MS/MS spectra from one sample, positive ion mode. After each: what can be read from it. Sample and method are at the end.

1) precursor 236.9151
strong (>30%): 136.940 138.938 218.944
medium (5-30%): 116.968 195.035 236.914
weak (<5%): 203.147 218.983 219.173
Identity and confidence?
Likely inorganic or metal-containing ion. tR 27 s.

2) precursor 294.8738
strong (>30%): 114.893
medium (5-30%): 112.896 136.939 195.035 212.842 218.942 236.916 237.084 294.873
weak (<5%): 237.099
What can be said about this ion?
Likely inorganic or metal-containing ion. tR 27 s.

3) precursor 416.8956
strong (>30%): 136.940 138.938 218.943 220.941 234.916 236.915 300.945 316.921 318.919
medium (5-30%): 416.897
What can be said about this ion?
Likely inorganic or metal-containing ion. tR 27 s.

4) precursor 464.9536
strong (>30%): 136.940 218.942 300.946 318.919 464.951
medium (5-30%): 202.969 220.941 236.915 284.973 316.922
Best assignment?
Likely inorganic or metal-containing ion. tR 27 s.

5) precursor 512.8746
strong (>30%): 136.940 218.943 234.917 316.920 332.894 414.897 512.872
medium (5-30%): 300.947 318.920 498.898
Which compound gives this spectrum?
Likely inorganic or metal-containing ion. tR 28 s.

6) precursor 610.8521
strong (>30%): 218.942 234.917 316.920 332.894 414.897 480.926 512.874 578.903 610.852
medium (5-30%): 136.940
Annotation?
Likely inorganic or metal-containing ion. tR 28 s.

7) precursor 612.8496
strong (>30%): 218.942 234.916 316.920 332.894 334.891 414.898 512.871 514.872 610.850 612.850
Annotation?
Likely inorganic or metal-containing ion. tR 28 s.

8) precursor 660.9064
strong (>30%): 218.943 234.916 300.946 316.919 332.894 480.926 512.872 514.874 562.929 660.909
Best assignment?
Likely inorganic or metal-containing ion. tR 28 s.

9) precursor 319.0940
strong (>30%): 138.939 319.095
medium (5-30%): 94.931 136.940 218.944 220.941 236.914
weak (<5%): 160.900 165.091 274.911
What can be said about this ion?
Best ion formula, uncertain: C18H16NaO4+. This ion alone may not settle the call. tR 29 s.

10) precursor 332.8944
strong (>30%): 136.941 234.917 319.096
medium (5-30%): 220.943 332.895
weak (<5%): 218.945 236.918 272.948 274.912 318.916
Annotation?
Likely inorganic or metal-containing ion. tR 29 s.

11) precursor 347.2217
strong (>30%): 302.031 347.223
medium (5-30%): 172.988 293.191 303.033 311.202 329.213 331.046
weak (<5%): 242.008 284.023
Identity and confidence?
Losses from the precursor: H2O to 329.213, 2 H2O to 311.202, 3 H2O to 293.191. Ion C21H31O4+, likely [M+H]+ of C21H30O4; structure open. tR 32 s.

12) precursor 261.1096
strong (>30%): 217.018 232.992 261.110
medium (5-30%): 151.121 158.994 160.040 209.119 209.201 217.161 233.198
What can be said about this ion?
Best ion formula, uncertain: C13H18NaO4+. This ion alone may not settle the call. Much of the strong signal is not assigned to this ion. tR 34 s.

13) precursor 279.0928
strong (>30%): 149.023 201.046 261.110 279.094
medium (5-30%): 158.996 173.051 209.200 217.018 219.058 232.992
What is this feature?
Losses from the precursor: C6H6 to 201.046. Best ion formula, uncertain: C18H16OP+. tR 34 s.

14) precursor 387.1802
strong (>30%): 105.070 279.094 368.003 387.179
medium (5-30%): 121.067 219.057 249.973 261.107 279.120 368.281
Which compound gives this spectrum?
Best ion formula, uncertain: C22H27O6+. Much of the strong signal is not assigned to this ion. tR 35 s.

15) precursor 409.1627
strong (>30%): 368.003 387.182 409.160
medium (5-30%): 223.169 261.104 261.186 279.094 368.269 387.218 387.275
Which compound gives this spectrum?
The ion is C22H26NaO6+. This ion alone may not settle the call. tR 35 s.

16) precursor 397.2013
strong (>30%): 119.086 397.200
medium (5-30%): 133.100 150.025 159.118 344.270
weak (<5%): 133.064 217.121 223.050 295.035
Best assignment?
The ion is C24H29O5+. This scan alone may not settle the call. tR 36 s.
Structure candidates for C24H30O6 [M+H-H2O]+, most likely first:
  Dimethyldibenzylidene sorbitol, Cc1ccc(C2OC3COC(c4ccc(C)c(C)c4)OC3C(C(O)CO)O2)cc1C, p=0.17
  Cc1ccc(C)c(C2OC3COC(c4cc(C)ccc4C)OC3C(C(O)CO)O2)c1, p=0.06
  not listed, p=0.77

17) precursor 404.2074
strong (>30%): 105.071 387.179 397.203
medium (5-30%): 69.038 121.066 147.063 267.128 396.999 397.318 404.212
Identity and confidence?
Ion C22H30NO6+, likely [M+NH4]+ of C22H26O6; structure open. This scan alone may not settle the call. tR 37 s.
Structure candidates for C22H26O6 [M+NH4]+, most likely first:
  Cc1ccc(C2OC3COC(c4ccc(C)cc4)OC3C(C(O)CO)O2)cc1, p=0.31
  Cc1ccc(C2OCC(C3OC(c4ccc(C)cc4)OC3C(O)CO)O2)cc1, p=0.04
  Cc1ccc(C2OCC(C(O)C(O)C3COC(c4ccc(C)cc4)O3)O2)cc1, p=0.04
  CC1(c2ccccc2)OC2COC(C)(c3ccccc3)OC2C(C(O)CO)O1, p=0.03
  not listed, p=0.58

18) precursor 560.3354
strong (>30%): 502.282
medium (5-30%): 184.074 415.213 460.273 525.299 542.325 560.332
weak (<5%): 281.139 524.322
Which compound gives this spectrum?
Losses from the precursor: H2O to 542.325. Ranked ion formulas (unconfirmed): C30H46N3O7+ (score 0.29, explains 89%). tR 38 s.

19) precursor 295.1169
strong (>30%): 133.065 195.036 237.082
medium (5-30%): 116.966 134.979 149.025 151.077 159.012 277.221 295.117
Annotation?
Losses from the precursor: C6H10O5 to 133.065. tR 39 s.

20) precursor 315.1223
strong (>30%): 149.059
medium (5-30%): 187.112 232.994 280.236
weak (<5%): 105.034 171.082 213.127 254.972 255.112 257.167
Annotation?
Tentatively Diethylene glycol dibenzoate, O=C(OCCOCCOC(=O)c1ccccc1)c1ccccc1 or a related isomer (C18H18O5, [M+H]+). This scan alone may not settle the call. tR 42 s.
Structure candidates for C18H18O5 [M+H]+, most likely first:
  Diethylene glycol dibenzoate, O=C(OCCOCCOC(=O)c1ccccc1)c1ccccc1, p=0.28
  not listed, p=0.72

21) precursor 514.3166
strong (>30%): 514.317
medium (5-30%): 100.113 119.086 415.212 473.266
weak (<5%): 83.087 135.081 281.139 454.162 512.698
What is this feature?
Fragments with one fitting formula: 119.086 C9H11+, 100.113 C6H14N+, 83.087 C6H11+. tR 46 s.

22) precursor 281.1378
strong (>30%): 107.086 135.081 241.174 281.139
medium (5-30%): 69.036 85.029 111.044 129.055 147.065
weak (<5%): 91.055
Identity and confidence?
Losses from the precursor: C6H10O4 to 135.081. Best ion formula, uncertain: C15H21O5+. tR 47 s.

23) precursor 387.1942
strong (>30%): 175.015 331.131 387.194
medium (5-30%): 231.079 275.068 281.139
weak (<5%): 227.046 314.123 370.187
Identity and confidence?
Losses from the precursor: C4H8 to 331.131. Best ion formula, uncertain: C21H27N2O5+. This scan alone may not settle the call. tR 47 s.

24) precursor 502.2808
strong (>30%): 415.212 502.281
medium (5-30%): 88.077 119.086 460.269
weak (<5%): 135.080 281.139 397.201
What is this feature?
Losses from the precursor: C2H2O to 460.269. Fragments with one fitting formula: 119.086 C9H11+, 88.077 C4H10NO+. Ranked ion formulas (unconfirmed): C28H40NO7+ (score 0.57, explains 94%). tR 48 s.

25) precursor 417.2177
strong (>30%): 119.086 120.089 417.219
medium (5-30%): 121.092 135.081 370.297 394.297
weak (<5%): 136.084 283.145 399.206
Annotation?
Fragments with one fitting formula: 119.086 C9H11+. Ranked ion formulas (unconfirmed): C26H29N2O3+ (score 0.42, explains 65%). tR 50 s.

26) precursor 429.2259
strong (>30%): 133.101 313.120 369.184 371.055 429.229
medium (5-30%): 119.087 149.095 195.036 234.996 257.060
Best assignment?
Fragments with one fitting formula: 133.101 C10H13+, 119.087 C9H11+. tR 52 s.

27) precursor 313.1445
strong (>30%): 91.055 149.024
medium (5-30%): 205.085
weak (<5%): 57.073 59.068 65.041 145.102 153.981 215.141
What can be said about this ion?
Likely Benzyl butyl phthalate, CCCCOC(=O)c1ccccc1C(=O)OCc1ccccc1 or a close isomer (C19H20O4, [M+H]+). Likely class: Benzene and substituted derivatives. tR 64 s.
Structure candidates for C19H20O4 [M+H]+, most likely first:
  Benzyl butyl phthalate, CCCCOC(=O)c1ccccc1C(=O)OCc1ccccc1, p=0.89
  not listed, p=0.11

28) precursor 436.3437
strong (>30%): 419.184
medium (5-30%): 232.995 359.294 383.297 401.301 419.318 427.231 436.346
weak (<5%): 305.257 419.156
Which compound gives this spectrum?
Losses from the precursor: NH3 to 419.318. Best ion formula, uncertain: C26H46NO4+. Much of the strong signal is not assigned to this ion. tR 64 s.

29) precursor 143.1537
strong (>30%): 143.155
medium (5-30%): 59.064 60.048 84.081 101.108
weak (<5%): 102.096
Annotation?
Ion C8H19N2+, likely [M+H]+ of C8H18N2; structure open. tR 66 s.

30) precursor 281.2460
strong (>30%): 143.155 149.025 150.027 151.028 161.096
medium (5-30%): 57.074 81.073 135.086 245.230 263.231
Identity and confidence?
Not annotated. tR 67 s.

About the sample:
Organism or sample type: Mus musculus
Study design: Agouti mouse dams were fed control, Mediterranean or western diets before and during pregnancy and lactation. Plasma lipidomics of offspring at about 10 months of age tests whether prenatal diet changes lipid composition and metabolic risk.
Method: QTOF positive mode
Time: 10.4 months of age
Treatment: western diet (maternal)
Material: plasma
Study: Metabolomics Workbench ST000779 - GNPS - Lipidomics pilot project for mice exposure to bisphenol A and high fat diets
